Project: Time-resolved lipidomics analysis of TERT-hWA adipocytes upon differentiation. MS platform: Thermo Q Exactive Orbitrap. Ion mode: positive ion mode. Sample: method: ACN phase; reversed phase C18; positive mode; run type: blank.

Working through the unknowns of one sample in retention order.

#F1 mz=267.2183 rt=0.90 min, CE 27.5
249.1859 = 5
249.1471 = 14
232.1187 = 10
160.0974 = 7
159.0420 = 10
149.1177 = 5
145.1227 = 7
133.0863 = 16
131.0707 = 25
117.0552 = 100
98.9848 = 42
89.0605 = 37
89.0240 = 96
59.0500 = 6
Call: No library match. Formula: undetermined. Low-mass fragments fit 149.1177 C7H17O3+. The spectrum may be mixed.

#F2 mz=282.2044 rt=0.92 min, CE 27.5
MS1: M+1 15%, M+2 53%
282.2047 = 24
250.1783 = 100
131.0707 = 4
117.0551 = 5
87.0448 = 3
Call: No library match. Candidate ion formulas, none certain: C14H29NNaO3+ (score 0.16, explains 82%). Precursor loses CH4O to 250.1783.

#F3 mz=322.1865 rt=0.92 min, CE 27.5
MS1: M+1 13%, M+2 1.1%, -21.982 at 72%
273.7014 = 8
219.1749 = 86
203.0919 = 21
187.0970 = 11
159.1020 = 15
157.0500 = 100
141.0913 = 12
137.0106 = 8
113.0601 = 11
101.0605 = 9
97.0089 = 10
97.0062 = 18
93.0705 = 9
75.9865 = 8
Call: Best ion formula, uncertain: C14H28NO7+. The call may need more than this one scan. (p = 0.66).
Peak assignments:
- 203.0919: C9H15O5+ (C5H13NO2 lost)
- 187.0970: C9H15O4+ (C5H13NO3 lost)
- 159.1020: C8H15O3+ (C6H13NO4 lost)
- 157.0500: C7H9O4+ (C7H19NO3 lost)
- 141.0913: C8H13O2+ (C6H15NO5 lost)
- 113.0601: C6H9O2+
- 101.0605: C5H9O2+
- 93.0705: C7H9+

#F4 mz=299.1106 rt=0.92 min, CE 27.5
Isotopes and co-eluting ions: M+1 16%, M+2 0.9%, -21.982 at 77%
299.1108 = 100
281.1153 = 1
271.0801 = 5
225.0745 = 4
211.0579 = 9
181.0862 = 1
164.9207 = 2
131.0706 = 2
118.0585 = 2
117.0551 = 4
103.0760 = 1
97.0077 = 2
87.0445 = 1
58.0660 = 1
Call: Tentatively Triethyl citrate, CCOC(=O)CC(O)(CC(=O)OCC)C(=O)OCC (C12H20O7, [M+Na]+). Likely class: Carboxylic acids and derivatives. (p = 0.61).
Peak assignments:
- 299.1108: C12H20NaO7+ (precursor)
- 271.0801: C10H16NaO7+ (C2H4 lost)
- 225.0745: C9H14NaO5+ (C3H6O2 lost)
- 211.0579: C8H12NaO5+ (C4H8O2 lost)
- 181.0862: C10H13O3+ (C2H7NaO4 lost)
- 131.0706: C6H11O3+ (C6H9NaO4 lost)
- 117.0551: C5H9O3+ (C7H11NaO4 lost)
- 103.0760: C5H11O2+ (C7H9NaO5 lost)
- 87.0445: C4H7O2+
Chance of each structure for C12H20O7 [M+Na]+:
- Triethyl citrate, CCOC(=O)CC(O)(CC(=O)OCC)C(=O)OCC, p=0.61
- none of these, p=0.39

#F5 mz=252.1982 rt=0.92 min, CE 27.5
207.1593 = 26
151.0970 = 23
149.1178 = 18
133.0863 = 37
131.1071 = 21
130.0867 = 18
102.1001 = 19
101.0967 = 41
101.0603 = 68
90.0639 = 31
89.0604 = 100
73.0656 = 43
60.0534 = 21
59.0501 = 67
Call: Best ion formula, uncertain: C15H26NO2+. (p = 0.65) The spectrum may be mixed.
Peak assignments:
- 131.1071: C7H15O2+ (C8H11N lost)
- 130.0867: C6H12NO2+ (C9H14 lost)
- 101.0967: C6H13O+ (C9H13NO lost)
- 101.0603: C5H9O2+ (C10H17N lost)
- 73.0656: C4H9O+ (C11H17NO lost)
- 59.0501: C3H7O+ (C12H19NO lost)

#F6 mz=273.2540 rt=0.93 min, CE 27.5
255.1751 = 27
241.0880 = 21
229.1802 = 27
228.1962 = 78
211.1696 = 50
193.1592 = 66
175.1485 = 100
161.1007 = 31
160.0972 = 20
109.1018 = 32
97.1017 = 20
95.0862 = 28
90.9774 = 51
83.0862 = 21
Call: Best ion formula, uncertain: C15H33N2O2+. The call may need more than this one scan. The spectrum may be mixed.

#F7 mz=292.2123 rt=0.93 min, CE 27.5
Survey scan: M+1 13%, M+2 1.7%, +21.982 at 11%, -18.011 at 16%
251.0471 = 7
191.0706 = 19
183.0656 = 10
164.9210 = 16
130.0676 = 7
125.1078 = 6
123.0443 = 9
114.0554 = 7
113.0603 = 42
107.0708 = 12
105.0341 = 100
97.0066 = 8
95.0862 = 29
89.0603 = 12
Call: Best ion formula, uncertain: C14H30NO5+. (p = 0.51).
Peak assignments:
- 123.0443: C7H7O2+ (C7H23NO3 lost)
- 114.0554: C5H8NO2+ (C9H22O3 lost)
- 113.0603: C6H9O2+ (C8H21NO3 lost)
- 107.0708: C4H11O3+ (C10H19NO2 lost)
- 105.0341: C7H5O+ (C7H25NO4 lost)
- 95.0862: C7H11+ (C7H19NO5 lost)
- 89.0603: C4H9O2+

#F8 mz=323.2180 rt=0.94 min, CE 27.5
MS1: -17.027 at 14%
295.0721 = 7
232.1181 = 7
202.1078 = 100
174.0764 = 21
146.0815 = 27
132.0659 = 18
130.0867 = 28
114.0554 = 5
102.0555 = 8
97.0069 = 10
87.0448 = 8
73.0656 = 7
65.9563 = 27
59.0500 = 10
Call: Best ion formula, uncertain: C14H31N2O6+. This ion alone may not settle the call.

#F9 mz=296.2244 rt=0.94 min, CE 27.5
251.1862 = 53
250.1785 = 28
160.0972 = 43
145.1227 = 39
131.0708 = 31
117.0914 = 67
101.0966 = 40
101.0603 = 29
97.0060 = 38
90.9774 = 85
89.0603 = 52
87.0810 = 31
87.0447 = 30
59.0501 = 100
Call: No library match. Formula: undetermined. Low-mass fragments fit 131.0708 C6H11O3+, 117.0914 C6H13O2+, 101.0966 C6H13O+, 101.0603 C5H9O2+, 89.0603 C4H9O2+, 87.0810 C5H11O+, 87.0447 C4H7O2+. Commonly read as 89.0603 (polyethylene glycol unit), though other structures fit. The spectrum may be mixed.

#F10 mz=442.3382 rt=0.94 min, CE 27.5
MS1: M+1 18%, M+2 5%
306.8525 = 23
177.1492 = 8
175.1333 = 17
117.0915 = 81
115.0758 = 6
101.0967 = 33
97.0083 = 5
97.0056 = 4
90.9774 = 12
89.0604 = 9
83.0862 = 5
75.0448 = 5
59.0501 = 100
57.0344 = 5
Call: [M+NH4]+ of C21H44O8, probably PPG (7), CC(O)COC(C)COC(C)COC(C)COC(C)COC(C)COC(C)CO. Likely class: Organooxygen compounds. (p = 0.81).
Peak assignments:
- 177.1492: C9H21O3+
- 175.1333: C9H19O3+
- 117.0915: C6H13O2+
- 115.0758: C6H11O2+
- 101.0967: C6H13O+
- 89.0604: C4H9O2+
- 83.0862: C6H11+
- 75.0448: C3H7O2+
- 59.0501: C3H7O+
- 57.0344: C3H5O+
Chance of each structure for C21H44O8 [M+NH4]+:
- PPG (7), CC(O)COC(C)COC(C)COC(C)COC(C)COC(C)COC(C)CO, p=0.81
- CC(O)COCC(C)OCC(C)OCC(C)OCC(C)OCC(C)OCC(C)O, p=0.03
- none of these, p=0.16

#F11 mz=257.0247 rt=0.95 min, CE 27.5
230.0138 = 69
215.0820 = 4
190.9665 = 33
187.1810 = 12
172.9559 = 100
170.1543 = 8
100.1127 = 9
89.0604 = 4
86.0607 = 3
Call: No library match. Formula: undetermined. Precursor loses HCN to 230.0138. The spectrum may be mixed.

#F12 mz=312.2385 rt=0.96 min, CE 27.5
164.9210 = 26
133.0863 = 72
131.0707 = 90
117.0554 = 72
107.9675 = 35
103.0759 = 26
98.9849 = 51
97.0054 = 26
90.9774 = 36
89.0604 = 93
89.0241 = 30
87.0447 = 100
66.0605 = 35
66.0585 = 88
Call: Ion C14H34NO6+, likely [M+NH4]+ of C14H30O6; structure open. (p = 0.87) The spectrum may be mixed.
Peak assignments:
- 133.0863: C6H13O3+ (C8H21NO3 lost)
- 131.0707: C6H11O3+ (C8H23NO3 lost)
- 117.0554: C5H9O3+ (C9H25NO3 lost)
- 103.0759: C5H11O2+
- 89.0604: C4H9O2+
- 89.0241: C3H5O3+
- 87.0447: C4H7O2+
Chance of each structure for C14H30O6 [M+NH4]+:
- 2-[2-[2-[2-(2-butoxyethoxy)ethoxy]ethoxy]ethoxy]ethanol, CCCCOCCOCCOCCOCCOCCO, p=0.44
- none of these, p=0.56

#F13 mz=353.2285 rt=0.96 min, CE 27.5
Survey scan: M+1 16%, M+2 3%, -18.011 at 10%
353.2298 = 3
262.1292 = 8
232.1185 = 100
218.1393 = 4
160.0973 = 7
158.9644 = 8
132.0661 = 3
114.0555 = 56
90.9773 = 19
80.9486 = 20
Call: Best ion formula, uncertain: C15H33N2O7+. This ion alone may not settle the call. Some main peaks are unassigned, so the spectrum may be mixed.

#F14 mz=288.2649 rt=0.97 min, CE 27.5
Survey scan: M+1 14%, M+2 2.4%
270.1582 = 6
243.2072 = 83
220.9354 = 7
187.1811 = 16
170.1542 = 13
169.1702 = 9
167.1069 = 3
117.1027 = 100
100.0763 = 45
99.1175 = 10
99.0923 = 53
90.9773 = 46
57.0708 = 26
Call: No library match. Candidate ion formulas, none certain: C15H34N3O2+ (score 0.76, explains 66%). If right, neutral C15H33N3O2, [M+H]+. Assuming C15H34N3O2+: fragment formulas: 243.2072 C13H27N2O2+, 187.1811 C10H23N2O+, 170.1542 C10H20NO+, 169.1702 C10H21N2+, 117.1027 C5H13N2O+, 100.0763 C5H10NO+, 99.1175 C7H15+, 99.0923 C5H11N2+, 57.0708 C4H9+. Precursor loses C2H7N to 243.2072.

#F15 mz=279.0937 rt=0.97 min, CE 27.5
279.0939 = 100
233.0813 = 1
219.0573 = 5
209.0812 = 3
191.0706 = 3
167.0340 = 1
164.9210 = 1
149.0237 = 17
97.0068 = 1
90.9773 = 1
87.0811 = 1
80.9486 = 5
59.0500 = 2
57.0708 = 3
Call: Composition C18H16OP+; not identified further. A better scan would help confirm this. The spectrum may be mixed.
